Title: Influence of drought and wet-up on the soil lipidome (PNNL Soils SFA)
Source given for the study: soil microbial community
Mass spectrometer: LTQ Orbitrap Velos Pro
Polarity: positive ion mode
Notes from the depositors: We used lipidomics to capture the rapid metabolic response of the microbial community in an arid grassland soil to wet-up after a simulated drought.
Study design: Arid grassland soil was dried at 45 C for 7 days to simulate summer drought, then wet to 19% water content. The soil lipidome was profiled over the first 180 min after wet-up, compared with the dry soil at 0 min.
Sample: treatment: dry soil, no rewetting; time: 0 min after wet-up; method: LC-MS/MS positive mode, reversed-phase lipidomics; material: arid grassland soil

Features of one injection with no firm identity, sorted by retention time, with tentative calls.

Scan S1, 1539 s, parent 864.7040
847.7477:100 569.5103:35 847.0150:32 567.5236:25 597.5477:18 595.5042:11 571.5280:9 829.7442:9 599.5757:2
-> Tentative composition C55H94NO6+. Some main peaks are unassigned, so the spectrum may be mixed.

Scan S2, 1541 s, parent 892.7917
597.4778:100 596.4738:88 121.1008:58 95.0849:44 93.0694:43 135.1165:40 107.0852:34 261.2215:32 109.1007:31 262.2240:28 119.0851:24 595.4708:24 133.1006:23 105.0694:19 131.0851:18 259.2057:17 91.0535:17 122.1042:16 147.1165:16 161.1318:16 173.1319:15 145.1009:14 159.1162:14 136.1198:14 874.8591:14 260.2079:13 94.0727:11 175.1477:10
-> By mass alone: 173.1319 C13H17+, 161.1318 C12H17+, 159.1162 C12H15+, 147.1165 C11H15+, 145.1009 C11H13+, 135.1165 C10H15+, 133.1006 C10H13+, 131.0851 C10H11+, 121.1008 C9H13+, 119.0851 C9H11+, 109.1007 C8H13+, 107.0852 C8H11+, 105.0694 C8H9+, 95.0849 C7H11+, 93.0694 C7H9+, 91.0535 C7H7+. Possible markers: 91.0535 (benzyl or tropylium).

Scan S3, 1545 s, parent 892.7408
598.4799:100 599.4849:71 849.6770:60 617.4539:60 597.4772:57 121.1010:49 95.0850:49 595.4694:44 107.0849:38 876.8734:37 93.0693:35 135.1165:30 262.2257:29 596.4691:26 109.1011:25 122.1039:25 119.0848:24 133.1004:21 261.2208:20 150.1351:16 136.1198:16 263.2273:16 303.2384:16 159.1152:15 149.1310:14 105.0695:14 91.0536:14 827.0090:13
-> Tentative composition C57H98NO6+.

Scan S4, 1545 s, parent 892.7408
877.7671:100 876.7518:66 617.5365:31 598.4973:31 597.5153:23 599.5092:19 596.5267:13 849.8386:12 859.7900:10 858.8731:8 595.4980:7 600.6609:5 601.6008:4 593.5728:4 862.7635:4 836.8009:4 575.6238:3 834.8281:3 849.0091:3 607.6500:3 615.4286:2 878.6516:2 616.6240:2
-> Tentative composition C57H98NO6+. A better scan would help confirm this.

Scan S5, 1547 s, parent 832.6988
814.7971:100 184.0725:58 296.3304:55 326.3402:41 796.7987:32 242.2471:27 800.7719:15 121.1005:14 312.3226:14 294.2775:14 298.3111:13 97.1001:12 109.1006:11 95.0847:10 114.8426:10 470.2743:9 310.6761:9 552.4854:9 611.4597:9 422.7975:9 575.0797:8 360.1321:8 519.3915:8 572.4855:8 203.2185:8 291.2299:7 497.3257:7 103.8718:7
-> By mass alone: 121.1005 C9H13+, 109.1006 C8H13+, 97.1001 C7H13+, 95.0847 C7H11+.

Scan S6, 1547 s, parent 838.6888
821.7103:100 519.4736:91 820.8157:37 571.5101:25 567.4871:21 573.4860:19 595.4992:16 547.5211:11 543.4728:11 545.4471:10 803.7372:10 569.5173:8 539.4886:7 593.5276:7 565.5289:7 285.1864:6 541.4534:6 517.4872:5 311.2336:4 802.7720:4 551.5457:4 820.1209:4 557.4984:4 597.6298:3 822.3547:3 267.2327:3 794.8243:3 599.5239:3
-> Tentative composition C53H92NO6+.

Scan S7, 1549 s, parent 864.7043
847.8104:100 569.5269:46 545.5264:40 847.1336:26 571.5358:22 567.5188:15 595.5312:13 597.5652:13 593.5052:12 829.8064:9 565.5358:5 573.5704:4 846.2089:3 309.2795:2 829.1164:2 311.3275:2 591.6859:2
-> Tentative composition C55H94NO6+.

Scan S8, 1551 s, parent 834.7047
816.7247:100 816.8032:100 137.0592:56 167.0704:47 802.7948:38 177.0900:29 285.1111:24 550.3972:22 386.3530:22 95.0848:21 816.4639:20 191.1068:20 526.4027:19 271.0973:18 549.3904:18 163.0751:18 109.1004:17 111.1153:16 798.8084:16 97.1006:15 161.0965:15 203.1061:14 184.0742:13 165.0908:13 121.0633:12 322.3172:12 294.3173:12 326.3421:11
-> By mass alone: 167.0704 C9H11O3+, 109.1004 C8H13+, 97.1006 C7H13+, 95.0848 C7H11+.

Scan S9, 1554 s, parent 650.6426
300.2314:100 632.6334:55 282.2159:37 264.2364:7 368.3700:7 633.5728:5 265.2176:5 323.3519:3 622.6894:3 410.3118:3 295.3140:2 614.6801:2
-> Ion formula C42H84NO3+; adduct and structure open.

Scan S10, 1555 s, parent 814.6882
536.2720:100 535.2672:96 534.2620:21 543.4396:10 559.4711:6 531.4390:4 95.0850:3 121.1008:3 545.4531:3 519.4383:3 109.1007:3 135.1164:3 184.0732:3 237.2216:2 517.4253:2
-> Tentative composition C51H92NO6+. Some main peaks are unassigned, so the spectrum may be mixed.

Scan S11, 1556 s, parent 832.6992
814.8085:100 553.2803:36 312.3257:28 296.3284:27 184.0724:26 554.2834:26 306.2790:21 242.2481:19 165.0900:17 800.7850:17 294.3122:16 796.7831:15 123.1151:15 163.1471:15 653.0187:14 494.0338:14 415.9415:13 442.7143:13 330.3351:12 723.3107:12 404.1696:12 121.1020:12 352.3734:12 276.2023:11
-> Tentative composition C51H94NO7+. This ion alone may not settle the call.

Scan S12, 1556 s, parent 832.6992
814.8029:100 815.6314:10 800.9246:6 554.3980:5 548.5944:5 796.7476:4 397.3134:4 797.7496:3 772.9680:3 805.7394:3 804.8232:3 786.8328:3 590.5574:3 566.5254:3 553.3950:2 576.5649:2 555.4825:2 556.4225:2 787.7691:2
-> Tentative composition C51H94NO7+. This ion alone may not settle the call.

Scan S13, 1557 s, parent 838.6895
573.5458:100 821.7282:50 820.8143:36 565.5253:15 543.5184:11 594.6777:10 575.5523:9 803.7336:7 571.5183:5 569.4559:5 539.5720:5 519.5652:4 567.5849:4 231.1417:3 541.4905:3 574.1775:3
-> Tentative composition C53H92NO6+.

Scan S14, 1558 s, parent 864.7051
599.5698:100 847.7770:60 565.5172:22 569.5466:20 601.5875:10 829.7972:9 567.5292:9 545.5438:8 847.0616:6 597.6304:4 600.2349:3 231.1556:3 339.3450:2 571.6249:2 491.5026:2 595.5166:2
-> Tentative composition C55H94NO6+. A better scan would help confirm this. Some main peaks are unassigned, so the spectrum may be mixed.

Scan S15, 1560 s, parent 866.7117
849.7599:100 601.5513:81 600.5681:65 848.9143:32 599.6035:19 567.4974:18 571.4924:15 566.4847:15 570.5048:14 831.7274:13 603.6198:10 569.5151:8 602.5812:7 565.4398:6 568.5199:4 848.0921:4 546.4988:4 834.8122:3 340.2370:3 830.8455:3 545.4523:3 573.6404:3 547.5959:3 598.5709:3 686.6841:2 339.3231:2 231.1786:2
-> Tentative composition C55H94NO6+. The selected precursor is its M+2 isotope peak.

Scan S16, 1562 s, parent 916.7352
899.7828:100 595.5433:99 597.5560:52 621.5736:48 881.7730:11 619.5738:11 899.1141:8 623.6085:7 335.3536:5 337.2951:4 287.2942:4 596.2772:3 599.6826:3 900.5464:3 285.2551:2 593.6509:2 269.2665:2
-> Tentative composition C59H98NO6+.

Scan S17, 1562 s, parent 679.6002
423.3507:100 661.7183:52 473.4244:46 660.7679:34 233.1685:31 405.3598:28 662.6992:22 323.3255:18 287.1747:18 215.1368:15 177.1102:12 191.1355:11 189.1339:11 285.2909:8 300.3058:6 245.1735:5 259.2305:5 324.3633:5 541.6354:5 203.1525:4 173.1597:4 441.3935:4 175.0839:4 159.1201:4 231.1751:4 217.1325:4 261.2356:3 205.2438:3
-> Tentative composition C46H79O3+. A better scan would help confirm this.

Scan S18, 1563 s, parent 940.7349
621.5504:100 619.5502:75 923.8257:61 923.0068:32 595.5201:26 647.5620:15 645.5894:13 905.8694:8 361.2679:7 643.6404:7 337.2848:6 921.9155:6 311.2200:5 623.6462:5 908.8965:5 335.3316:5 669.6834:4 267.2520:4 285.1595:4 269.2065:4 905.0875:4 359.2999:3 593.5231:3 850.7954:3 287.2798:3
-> Tentative composition C61H98NO6+.

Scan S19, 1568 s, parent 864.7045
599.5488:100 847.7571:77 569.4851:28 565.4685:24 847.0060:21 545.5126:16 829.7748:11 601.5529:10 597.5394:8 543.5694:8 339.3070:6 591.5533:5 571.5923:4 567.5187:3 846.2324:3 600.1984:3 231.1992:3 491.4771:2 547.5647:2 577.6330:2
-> Tentative composition C55H94NO6+.
